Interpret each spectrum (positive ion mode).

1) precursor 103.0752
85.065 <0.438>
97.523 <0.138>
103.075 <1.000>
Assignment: C5H11O2+; most likely C5H10O2 as [M+H]+. No structure assigned. A better scan would help confirm this. tR 4.5 min.
Peak assignments: 103.075 = C5H11O2+ (precursor) | 85.065 = C5H9O+
Possible structures for C5H10O2 [M+H]+ (probability): 2,3-dimethyloxetan-3-ol, CC1OCC1(C)O, p=0.15 | (4-methyloxetan-2-yl)methanol, CC1CC(CO)O1, p=0.09 | 2-ethyloxetan-2-ol, CCC1(O)CCO1, p=0.05 | not listed, p=0.71

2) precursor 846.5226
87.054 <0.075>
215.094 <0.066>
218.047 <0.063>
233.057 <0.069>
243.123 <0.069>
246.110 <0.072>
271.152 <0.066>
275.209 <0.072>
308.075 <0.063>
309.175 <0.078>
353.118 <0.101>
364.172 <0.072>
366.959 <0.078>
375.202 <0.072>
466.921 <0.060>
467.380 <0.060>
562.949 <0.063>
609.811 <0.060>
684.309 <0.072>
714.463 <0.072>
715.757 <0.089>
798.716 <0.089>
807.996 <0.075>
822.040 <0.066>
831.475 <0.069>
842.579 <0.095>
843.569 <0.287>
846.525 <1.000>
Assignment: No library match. No formula scored well. Small ions: 87.054 C3H7N2O+. tR 8.0 min.

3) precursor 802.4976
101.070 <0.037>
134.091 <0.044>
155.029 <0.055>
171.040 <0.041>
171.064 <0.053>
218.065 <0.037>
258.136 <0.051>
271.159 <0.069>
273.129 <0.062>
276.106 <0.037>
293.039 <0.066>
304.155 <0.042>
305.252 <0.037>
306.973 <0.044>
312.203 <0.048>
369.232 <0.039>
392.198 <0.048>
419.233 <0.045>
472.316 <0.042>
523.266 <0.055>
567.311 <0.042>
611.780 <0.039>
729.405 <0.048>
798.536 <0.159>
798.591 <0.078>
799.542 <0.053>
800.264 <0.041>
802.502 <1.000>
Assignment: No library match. No formula scored well. Small ions: 101.070 C4H9N2O+. tR 9.4 min.

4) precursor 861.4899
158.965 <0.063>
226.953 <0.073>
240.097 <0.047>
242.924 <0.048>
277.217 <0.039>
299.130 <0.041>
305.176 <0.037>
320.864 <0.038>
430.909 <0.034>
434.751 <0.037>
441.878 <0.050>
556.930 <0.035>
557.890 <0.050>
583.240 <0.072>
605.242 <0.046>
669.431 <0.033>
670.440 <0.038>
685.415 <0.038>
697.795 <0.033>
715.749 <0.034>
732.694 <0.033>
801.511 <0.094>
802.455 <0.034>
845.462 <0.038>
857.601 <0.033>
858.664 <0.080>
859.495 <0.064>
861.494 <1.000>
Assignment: Ion formula probably C42H78KO15+. Another ion of the same compound would help confirm this. tR 14.5 min.

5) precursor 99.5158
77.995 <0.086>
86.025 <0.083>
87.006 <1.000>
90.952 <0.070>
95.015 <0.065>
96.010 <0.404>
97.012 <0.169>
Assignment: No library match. No formula scored well. tR 15.0 min.

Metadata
Sample origin: Citrus sinensis
Acquired on: maXis 4G
Study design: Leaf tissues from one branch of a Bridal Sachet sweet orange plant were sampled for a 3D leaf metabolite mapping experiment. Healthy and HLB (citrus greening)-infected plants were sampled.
This injection: extract: ethanol (100%); material: leaf
Data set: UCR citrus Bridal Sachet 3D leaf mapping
